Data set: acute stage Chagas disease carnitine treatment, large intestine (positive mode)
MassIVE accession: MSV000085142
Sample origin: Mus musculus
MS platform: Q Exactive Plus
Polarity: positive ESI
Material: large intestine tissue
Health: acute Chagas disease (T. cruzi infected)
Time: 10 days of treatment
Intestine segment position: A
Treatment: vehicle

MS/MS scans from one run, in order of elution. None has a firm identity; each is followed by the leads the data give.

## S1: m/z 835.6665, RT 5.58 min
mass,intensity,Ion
67.0548,198,C5H7+
69.0704,126,C5H9+
71.0735,202,
81.0703,172,C6H9+
86.0968,999,C5H12N+
93.0701,115,C7H9+
95.0858,155,C7H11+
120.9661,127,
124.9375,177,
146.9816,838,C2H5NaO4P+
184.0731,223,
207.9979,406,C3H8NNaO6P+
463.2180,156,
651.5225,195,
747.4896,128,
775.5176,133,
776.5988,221,C44H84NNaO6P+ loss of C3H9N
778.6068,124,C44H86NNaO6P+ loss of C3H7N
What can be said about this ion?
A weak lead: SM 42:2;O2, C47H93N2O6P, [M+Na]+.

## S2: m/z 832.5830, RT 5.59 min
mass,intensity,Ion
67.0548,165,C5H7+
71.0735,199,
71.0860,98,C5H11+
79.0547,117,C6H7+
81.0703,157,C6H9+
86.0968,999,C5H12N+
91.0545,133,C7H7+
93.0702,101,C7H9+
95.0858,152,C7H11+
124.9998,115,
146.9816,758,C2H5NaO4P+
184.0731,518,
649.5156,322,
650.5033,118,
651.5262,131,
773.5067,200,C43H75NaO8P+ loss of C3H9N
775.5170,111,C42H75NNaO8P+•
832.5836,152,precursor
Annotation?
Tentative composition C46H84NNaO8P+. Likely class: Glycerophospholipids.

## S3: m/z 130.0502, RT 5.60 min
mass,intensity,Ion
56.0502,44,C3H6N+ loss of C2H2O3
82.0656,107,
84.0448,999,C4H6NO+ loss of CH2O2
84.0812,143,
85.0481,49,
86.0968,239,
128.0705,40,
130.0499,139,precursor
Identity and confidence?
Likely Pyroglutamic acid, O=C1CCC(C(=O)O)N1 or a close isomer (C5H7NO3, [M+H]+). Likely class: Carboxylic acids and derivatives.
Possible structures for C5H7NO3 [M+H]+ (probability): Pyroglutamic acid, O=C1CCC(C(=O)O)N1: 0.44; 4-hydroxy-2,3-dihydro-1H-pyrrole-2-carboxylic acid, O=C(O)C1CC(O)=CN1: 0.03; something else: 0.53

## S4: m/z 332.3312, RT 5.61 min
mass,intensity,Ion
57.0706,69,C4H9+
58.0658,310,C3H8N+
67.0547,33,
71.0860,33,
81.0704,36,
88.0220,170,
91.0546,999,C7H7+
92.0580,71,
93.0701,36,
95.0856,31,
116.0529,110,
128.9534,33,
240.2680,190,C16H34N+ loss of C7H8
241.2718,38,
314.0834,53,
332.3304,860,precursor
Annotation?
Likely Benzyl-dimethyl-tetradecylammonium, CCCCCCCCCCCCCC[N+](C)(C)Cc1ccccc1 or a close isomer (C23H42N, [M]+). Likely class: Benzene and substituted derivatives.
Possible structures for C23H42N [M]+ (probability): Benzyl-dimethyl-tetradecylammonium, CCCCCCCCCCCCCC[N+](C)(C)Cc1ccccc1: 0.79; something else: 0.21

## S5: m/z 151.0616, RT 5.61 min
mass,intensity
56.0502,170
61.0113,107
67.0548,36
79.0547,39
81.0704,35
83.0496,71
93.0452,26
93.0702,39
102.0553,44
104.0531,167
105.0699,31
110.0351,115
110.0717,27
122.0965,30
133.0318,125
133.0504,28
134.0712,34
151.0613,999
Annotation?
Tentative composition C6H7N4O+.

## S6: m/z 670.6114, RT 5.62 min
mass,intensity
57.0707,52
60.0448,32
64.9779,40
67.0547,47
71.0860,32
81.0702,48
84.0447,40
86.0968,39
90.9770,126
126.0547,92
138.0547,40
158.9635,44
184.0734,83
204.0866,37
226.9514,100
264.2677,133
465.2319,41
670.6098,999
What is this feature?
By mass alone: 86.0968 C5H12N+, 84.0447 C4H6NO+, 81.0702 C6H9+, 71.0860 C5H11+, 67.0547 C5H7+, 60.0448 C2H6NO+, 57.0707 C4H9+. Often a marker: 84.0447 (glutamate or glutamine fragment); isomers are possible.

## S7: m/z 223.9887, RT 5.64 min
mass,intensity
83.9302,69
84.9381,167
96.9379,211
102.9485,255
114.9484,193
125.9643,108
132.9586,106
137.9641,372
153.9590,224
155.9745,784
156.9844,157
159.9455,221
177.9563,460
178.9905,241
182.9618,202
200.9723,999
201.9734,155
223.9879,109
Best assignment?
Reads as inorganic or metal-containing ion.

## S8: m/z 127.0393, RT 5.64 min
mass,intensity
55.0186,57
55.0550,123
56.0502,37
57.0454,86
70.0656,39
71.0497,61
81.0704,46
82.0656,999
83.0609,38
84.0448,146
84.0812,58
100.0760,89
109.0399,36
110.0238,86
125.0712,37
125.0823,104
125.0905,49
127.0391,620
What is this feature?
Tentative composition C6H7O3+. Much of the strong signal is not assigned to this ion.

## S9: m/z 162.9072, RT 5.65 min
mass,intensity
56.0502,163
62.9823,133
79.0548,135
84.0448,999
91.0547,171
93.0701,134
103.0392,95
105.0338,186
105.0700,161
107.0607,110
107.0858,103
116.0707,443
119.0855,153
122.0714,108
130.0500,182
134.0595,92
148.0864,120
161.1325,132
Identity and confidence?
Unknown.

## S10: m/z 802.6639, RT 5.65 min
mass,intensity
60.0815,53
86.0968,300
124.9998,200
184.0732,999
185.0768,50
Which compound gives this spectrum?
A weak lead: PC O-38:2, C46H90NO7P, [M+H]+. What was isolated is the M+2 isotope of that ion.

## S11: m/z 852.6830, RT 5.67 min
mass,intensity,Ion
60.0815,56,C3H10N+
64.9780,31,
69.0705,36,
71.0735,66,
71.0860,40,C5H11+
81.0704,36,
86.0968,450,C5H12N+
90.9770,34,
95.0858,40,C7H11+
124.9998,206,C2H6O4P+
146.9816,158,
184.0732,999,C5H15NO4P+
185.0766,44,
783.5667,60,
784.5780,32,
Best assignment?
A weak lead: PC O-42:4, C50H94NO7P, [M+H]+.

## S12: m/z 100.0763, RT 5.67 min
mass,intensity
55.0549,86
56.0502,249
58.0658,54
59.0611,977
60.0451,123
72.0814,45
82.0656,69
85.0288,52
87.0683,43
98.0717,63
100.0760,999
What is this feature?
The ion is C5H10NO+.

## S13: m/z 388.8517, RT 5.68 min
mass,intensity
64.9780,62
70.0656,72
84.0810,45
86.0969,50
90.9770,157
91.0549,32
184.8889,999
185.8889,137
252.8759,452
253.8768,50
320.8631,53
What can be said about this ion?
Reads as inorganic or metal-containing ion.

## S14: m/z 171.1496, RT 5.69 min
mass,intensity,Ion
55.0550,244,C4H7+
56.0500,73,C3H6N+
69.0704,90,C5H9+
70.0658,304,C4H8N+
72.0450,999,C3H6NO+ loss of C6H13N
72.0811,104,C4H10N+ loss of C5H9NO
81.0701,91,C6H9+ loss of C3H10N2O
83.0860,314,C6H11+ loss of C3H8N2O
84.0449,887,C4H6NO+ loss of C5H13N
84.0810,101,C5H10N+ loss of C4H9NO
86.0969,186,C5H12N+ loss of C4H7NO
89.0714,814,C3H9N2O+ loss of C6H10
89.9067,88,
92.0499,387,C6H6N+ loss of C3H13NO
93.0577,453,C6H7N+•
126.0911,88,C7H12NO+ loss of C2H7N
130.0499,784,
171.1491,870,precursor
Annotation?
Tentative composition C9H19N2O+.

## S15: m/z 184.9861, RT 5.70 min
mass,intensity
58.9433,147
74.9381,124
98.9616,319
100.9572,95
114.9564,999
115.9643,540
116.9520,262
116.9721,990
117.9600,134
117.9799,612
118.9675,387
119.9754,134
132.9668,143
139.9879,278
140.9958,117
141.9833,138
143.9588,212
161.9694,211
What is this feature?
Reads as inorganic or metal-containing ion.

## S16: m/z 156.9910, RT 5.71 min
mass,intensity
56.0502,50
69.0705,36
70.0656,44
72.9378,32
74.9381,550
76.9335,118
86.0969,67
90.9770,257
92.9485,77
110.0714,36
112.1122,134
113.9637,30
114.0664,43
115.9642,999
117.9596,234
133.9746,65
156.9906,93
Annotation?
Reads as inorganic or metal-containing ion. This scan alone may not settle the call.

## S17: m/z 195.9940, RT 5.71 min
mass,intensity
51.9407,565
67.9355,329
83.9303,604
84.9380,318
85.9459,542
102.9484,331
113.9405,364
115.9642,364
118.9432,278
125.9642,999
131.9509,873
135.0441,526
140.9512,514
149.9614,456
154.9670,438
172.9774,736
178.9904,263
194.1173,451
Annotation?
Reads as inorganic or metal-containing ion.

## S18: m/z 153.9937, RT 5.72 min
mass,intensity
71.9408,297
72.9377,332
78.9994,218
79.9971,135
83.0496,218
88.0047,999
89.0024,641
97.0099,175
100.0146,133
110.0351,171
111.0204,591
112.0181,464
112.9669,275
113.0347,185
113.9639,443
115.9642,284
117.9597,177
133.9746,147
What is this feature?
No confident match or formula.

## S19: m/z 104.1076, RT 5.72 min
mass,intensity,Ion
56.0502,60,C3H6N+ loss of C2H8O
58.0658,389,C3H8N+ loss of C2H6O
59.0736,25,
60.0451,409,C2H6NO+ loss of C3H8
60.0815,236,C3H10N+ loss of C2H4O
61.0113,43,
62.9297,27,
69.0341,30,
74.0605,19,C3H8NO+ loss of C2H6
85.0289,32,
86.0604,48,
87.0445,96,
87.0683,61,
88.0397,44,
102.0554,22,
102.0916,130,
102.1280,39,
104.1072,999,precursor
Best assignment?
Tentative composition C5H14NO+. Possibly formed in the source.

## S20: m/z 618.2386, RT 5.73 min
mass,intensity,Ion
57.0705,61,C4H9+
64.9780,95,
69.0704,70,C5H9+
70.0657,133,C4H8N+
72.0814,81,C4H10N+
81.0703,61,C6H9+
84.0811,97,C5H10N+
86.0968,70,C5H12N+
90.9771,60,
95.0858,57,C7H11+
148.0037,999,
264.2684,61,
395.2553,270,
484.2462,111,
502.2596,206,
520.2701,420,C26H43NNaO6S+ loss of H2O4S
521.2709,88,
538.2844,105,C26H45NNaO7S+ loss of SO3
Which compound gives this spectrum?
[M+Na]+ of C26H45NO10S2; a weak lead is 3-Sulfocholyltaurine, CC(CCC(=O)NCCS(=O)(=O)O)C1CCC2C3C(O)CC4CC(OS(=O)(=O)O)CCC4(C)C3CC(O)C12C or something close to it. Likely class: Steroids and steroid derivatives.
Possible structures for C26H45NO10S2 [M+Na]+ (probability): 3-Sulfocholyltaurine, CC(CCC(=O)NCCS(=O)(=O)O)C1CCC2C3C(O)CC4CC(OS(=O)(=O)O)CCC4(C)C3CC(O)C12C: 0.13; CC(CCC(=O)NCCS(=O)(=O)O)C1CCC2C3C(OS(=O)(=O)O)CC4CC(O)CCC4(C)C3CC(O)C12C: 0.09; CC(CCC(=O)NCCS(=O)(=O)O)C1CCC2C3C(OS(=O)(=O)O)C(O)C4CC(O)CCC4(C)C3CCC12C: 0.07; something else: 0.71

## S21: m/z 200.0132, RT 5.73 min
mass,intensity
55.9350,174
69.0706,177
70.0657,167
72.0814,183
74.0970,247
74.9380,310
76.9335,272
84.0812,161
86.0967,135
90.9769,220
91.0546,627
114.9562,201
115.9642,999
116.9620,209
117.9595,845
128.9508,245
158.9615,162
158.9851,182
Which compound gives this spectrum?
Reads as inorganic or metal-containing ion.

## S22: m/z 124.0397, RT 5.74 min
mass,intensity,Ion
78.0343,38,C5H4N+ loss of CH2O2
79.0547,13,
80.0500,189,C5H6N+ loss of CO2
81.0704,21,
82.0656,17,
83.0608,94,
84.0448,28,
84.0560,11,
84.9462,12,
84.9603,23,
95.0495,35,
96.0447,126,C5H6NO+ loss of CO
102.9566,12,
106.0289,12,C6H4NO+ loss of H2O
107.0606,42,
108.0447,11,
122.0969,13,
124.0393,999,precursor
Which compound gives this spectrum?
[M+H]+ of C6H5NO2; a weak lead is nicotinic acid, O=C(O)c1cccnc1 or something close to it. Likely class: Pyridines and derivatives.
Possible structures for C6H5NO2 [M+H]+ (probability): nicotinic acid, O=C(O)c1cccnc1: 0.44; something else: 0.56

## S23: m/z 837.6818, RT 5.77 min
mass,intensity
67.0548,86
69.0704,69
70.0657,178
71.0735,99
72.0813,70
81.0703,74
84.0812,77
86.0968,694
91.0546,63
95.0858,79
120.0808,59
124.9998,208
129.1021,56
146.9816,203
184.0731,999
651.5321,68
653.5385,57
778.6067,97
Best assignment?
By mass alone: 120.0808 C8H10N+, 95.0858 C7H11+, 91.0546 C7H7+, 86.0968 C5H12N+, 84.0812 C5H10N+, 81.0703 C6H9+, 72.0813 C4H10N+, 70.0657 C4H8N+, 69.0704 C5H9+, 67.0548 C5H7+. Often a marker: 70.0657 (proline immonium); isomers are possible.

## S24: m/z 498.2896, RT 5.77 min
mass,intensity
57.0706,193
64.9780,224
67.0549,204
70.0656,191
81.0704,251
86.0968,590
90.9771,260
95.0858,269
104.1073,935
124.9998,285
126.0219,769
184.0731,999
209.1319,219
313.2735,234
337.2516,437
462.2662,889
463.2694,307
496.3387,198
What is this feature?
By mass alone: 104.1073 C5H14NO+, 95.0858 C7H11+, 86.0968 C5H12N+, 81.0704 C6H9+, 70.0656 C4H8N+, 67.0549 C5H7+, 57.0706 C4H9+. Often a marker: 104.1073 (choline), 70.0656 (proline immonium); isomers are possible.

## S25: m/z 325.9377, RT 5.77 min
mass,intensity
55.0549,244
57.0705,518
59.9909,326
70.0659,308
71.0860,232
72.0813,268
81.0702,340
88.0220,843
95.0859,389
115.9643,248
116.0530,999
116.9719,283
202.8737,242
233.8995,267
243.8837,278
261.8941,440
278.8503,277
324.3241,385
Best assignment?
Reads as inorganic or metal-containing ion. This scan alone may not settle the call.
